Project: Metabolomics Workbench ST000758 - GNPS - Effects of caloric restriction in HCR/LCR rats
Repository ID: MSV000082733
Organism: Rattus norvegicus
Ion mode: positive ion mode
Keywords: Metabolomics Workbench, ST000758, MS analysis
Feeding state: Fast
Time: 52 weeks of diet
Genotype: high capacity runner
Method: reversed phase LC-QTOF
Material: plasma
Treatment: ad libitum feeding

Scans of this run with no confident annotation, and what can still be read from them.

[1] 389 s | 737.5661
369.3519 ... 100 [C27H45+]
719.5593 ... 64 [C47H75O5+ loss of H2O]
370.3542 ... 54
720.5613 ... 29
351.2186 ... 18 [C20H31O5+]
384.3325 ... 15
368.3371 ... 14
333.2053 ... 14 [C20H29O4+]
684.5443 ... 13
383.3319 ... 13 [C27H43O+]
367.3394 ... 12 [C27H43+]
580.5362 ... 10
369.2297 ... 9 [C20H33O6+]
702.5485 ... 9
720.5880 ... 7
701.5321 ... 5
161.1315 ... 5
554.5418 ... 4
678.5395 ... 4
315.1946 ... 4
371.3554 ... 4
702.5815 ... 4
334.2099 ... 3
149.1309 ... 3
243.2151 ... 3
184.0736 ... 3
147.1173 ... 3
Result: C47H77O6+; most likely C47H76O6 as [M+H]+. No structure assigned. Confidence 0.74.
Possible structures for C47H76O6 [M+H]+ (probability): CCCCCC(O)C=CC1C(=O)CC(O)C1CC(=O)CCCCC(=O)OC1CCC2(C)C(=CCC3C2CCC2(C)C(C(C)CCCC(C)C)CCC32)C1 (in silico), p=0.11; CCCCCC=CC=CC1CC(C(CC=CCCCC(=O)OC2CCC3(C)C(=CCC4C3CCC3(C)C(C(C)CCCC(C)C)CCC43)C2)OO)OO1, p=0.08; CCCCCC=CCC(C=CC1C2CC(OO2)C1CCCC(=O)OC1CCC2(C)C(=CCC3C2CCC2(C)C(C(C)CCCC(C)C)CCC32)C1)OO, p=0.07; other, p=0.74

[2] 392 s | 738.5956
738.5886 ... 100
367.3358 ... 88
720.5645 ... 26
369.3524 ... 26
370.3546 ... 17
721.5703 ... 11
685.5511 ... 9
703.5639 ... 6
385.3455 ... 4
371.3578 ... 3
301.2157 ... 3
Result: Tentative formulas, best first: C42H80N3O7+ (score 0.26, explains 92%). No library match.

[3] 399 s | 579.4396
579.4376 ... 100 [C36H60NaO4+ (precursor)]
369.3509 ... 13
211.0930 ... 9
370.3591 ... 1
371.3669 ... 1
147.1160 ... 1
81.0699 ... 1 [C6H9+]
135.1161 ... 1 [C10H15+]
243.2070 ... 1
Result: Ion formula probably C36H60NaO4+. Confidence 0.59.
Possible structures for C36H60O4 [M+Na]+ (probability): CC(C)CCCC(C)C1CCC2C3CC=C4CC(OC(=O)CCCCCCCC(=O)O)CCC4(C)C3CCC12C, p=0.30; CCCCCCCCCCCC(=O)OC1CCC2(C)C(=CCC3C2CCC2(C)C(C(C)CCC(=O)O)CCC32)C1, p=0.06; other, p=0.64

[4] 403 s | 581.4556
369.3503 ... 100 [C27H45+]
564.4572 ... 68 [C38H60O3+•]
370.3604 ... 21 [C27H46+•]
274.2513 ... 16
370.3438 ... 14
371.3535 ... 9
161.1296 ... 3
Result: Ion formula probably C38H61O4+. Another ion of the same compound would help confirm this. Confidence 0.59.

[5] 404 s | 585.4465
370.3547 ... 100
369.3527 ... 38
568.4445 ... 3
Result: Ion formula probably C35H62NaO5+. Another ion of the same compound would help confirm this.

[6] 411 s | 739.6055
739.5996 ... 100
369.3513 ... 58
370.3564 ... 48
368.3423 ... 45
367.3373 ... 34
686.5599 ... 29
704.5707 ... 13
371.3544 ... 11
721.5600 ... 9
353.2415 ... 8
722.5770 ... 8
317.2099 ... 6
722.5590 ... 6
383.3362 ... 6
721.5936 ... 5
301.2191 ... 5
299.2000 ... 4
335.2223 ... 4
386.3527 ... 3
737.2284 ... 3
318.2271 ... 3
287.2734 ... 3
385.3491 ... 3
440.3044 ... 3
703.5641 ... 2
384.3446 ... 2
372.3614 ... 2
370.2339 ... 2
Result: Tentatively CCCCCC(O)C=CC1C(O)CC(=O)C1CC=CCCCC(=O)OC1CCC2(C)C(=CCC3C2CCC2(C)C(C(C)CCCC(C)C)CCC32)C1 or a related isomer (C47H76O5, [M+NH4]+). Likely class: Steroids and steroid derivatives. The selected precursor is its M+1 isotope peak. Confidence 0.50.

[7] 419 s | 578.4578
578.4558 ... 100 [C38H60NO3+ (precursor)]
369.3540 ... 34 [C27H45+]
210.1135 ... 24 [C11H16NO3+]
161.1306 ... 5
135.1164 ... 3 [C10H15+]
229.2002 ... 2
219.2096 ... 2
149.1347 ... 2
111.1227 ... 2
121.0648 ... 1 [C8H9O+]
189.1651 ... 1 [C14H21+]
147.1300 ... 1
163.1473 ... 1
159.1165 ... 1
147.1140 ... 1
145.1010 ... 1
576.6184 ... 1
243.2103 ... 1
511.1866 ... 1
Result: C38H60NO3+; most likely C38H59NO3 as [M+H]+. No structure assigned. Likely class: Steroids and steroid derivatives. Confidence 0.76.

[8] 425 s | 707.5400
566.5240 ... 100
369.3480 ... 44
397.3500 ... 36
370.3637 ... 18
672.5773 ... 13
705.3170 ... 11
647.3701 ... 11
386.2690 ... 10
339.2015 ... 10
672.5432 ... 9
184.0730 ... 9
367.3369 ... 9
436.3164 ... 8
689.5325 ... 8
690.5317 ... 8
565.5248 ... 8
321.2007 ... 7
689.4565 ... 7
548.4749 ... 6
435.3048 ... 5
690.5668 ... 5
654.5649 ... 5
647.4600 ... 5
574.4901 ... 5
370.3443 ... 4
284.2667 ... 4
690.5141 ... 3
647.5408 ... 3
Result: Ion formula probably C38H77NO8P+. The selected precursor is its M+1 isotope peak. Confidence 0.53.

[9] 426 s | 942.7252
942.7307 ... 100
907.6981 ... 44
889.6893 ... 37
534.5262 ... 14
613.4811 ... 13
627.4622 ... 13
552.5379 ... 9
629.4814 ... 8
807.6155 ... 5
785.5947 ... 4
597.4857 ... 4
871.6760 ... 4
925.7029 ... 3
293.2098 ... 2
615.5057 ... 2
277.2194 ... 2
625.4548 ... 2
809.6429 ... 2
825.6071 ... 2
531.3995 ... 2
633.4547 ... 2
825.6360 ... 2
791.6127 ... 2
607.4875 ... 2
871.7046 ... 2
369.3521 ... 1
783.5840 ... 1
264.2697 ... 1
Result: Ion formula probably C53H100NO12+. A better scan would help confirm this.

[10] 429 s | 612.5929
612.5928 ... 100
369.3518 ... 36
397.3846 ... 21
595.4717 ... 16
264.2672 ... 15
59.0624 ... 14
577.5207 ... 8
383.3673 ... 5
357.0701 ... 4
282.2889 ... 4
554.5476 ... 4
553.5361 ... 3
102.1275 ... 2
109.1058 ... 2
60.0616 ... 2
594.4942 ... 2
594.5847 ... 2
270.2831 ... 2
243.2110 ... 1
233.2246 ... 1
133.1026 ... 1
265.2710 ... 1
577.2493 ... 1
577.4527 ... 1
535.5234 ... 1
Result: Ion formula probably C38H78NO4+.

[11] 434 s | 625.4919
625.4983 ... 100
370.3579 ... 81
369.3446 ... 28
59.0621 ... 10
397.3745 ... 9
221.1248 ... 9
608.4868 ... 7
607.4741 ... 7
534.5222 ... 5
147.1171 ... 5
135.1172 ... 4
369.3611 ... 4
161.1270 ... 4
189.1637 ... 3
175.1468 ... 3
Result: By mass alone: 147.1171 C11H15+, 135.1172 C10H15+. No confident formula. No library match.

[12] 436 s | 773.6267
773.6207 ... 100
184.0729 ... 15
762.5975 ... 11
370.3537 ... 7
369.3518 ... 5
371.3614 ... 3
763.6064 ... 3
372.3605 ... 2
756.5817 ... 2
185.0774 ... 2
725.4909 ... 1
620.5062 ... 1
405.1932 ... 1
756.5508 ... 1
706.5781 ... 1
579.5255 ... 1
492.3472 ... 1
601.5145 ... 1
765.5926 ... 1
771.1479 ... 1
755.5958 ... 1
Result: Ion formula probably C44H87NO7P+. The selected precursor is its M+1 isotope peak.

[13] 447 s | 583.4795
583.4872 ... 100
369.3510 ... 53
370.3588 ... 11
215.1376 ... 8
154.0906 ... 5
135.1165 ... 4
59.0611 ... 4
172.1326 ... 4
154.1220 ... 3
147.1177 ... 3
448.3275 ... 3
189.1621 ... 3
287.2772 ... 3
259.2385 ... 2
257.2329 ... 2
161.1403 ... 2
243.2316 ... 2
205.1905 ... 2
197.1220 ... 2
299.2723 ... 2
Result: By mass alone: 147.1177 C11H15+, 135.1165 C10H15+, 59.0611 C2H7N2+. No confident formula. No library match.

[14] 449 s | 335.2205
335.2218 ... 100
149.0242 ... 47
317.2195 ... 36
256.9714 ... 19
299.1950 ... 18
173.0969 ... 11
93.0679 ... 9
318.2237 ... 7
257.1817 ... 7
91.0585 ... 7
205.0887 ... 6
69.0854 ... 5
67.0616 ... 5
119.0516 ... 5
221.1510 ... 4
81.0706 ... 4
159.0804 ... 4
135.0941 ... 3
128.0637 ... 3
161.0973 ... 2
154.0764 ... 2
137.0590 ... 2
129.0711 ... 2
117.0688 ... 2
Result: Composition C20H31O4+; not identified further. A better scan would help confirm this.

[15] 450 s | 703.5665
703.5632 ... 100 [C47H75O4+ (precursor)]
369.3523 ... 69 [C27H45+]
335.2214 ... 11 [C20H31O4+]
685.5551 ... 10 [C47H73O3+ loss of H2O]
384.3351 ... 10
383.3302 ... 9 [C27H43O+]
317.2129 ... 8 [C20H29O3+]
184.0719 ... 6
370.3559 ... 5
686.5591 ... 5
385.3448 ... 4 [C27H45O+]
299.2032 ... 3 [C20H27O2+]
147.1161 ... 3 [C11H15+]
287.2708 ... 2
243.2087 ... 2
Result: Ion formula probably C47H75O4+. Likely class: Steroids and steroid derivatives. Confidence 0.85.

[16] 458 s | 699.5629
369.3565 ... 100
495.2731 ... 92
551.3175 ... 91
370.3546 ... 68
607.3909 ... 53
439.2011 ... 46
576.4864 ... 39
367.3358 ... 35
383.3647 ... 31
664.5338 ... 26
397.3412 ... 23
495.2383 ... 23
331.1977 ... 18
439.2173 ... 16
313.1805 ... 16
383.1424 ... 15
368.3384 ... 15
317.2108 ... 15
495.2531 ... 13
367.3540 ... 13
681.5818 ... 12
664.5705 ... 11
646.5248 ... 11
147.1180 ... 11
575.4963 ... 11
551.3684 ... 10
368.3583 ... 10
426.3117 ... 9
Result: By mass alone: 147.1180 C11H15+. No confident formula. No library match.

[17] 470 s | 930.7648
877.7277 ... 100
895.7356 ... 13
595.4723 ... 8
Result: Ion formula probably C57H102NO8+. The selected precursor is its M+2 isotope peak.

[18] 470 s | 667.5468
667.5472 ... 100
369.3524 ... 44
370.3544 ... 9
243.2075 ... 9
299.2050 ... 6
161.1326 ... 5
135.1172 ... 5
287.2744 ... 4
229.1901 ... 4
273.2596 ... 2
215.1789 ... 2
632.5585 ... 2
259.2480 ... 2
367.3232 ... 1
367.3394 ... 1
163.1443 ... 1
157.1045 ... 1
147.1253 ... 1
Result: By mass alone: 161.1326 C12H17+, 135.1172 C10H15+. No confident formula. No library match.

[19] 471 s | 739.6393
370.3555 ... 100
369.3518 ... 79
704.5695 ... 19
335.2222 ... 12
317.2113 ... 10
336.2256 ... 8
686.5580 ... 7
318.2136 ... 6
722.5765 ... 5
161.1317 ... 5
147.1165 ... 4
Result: Ion formula probably C52H83O2+.
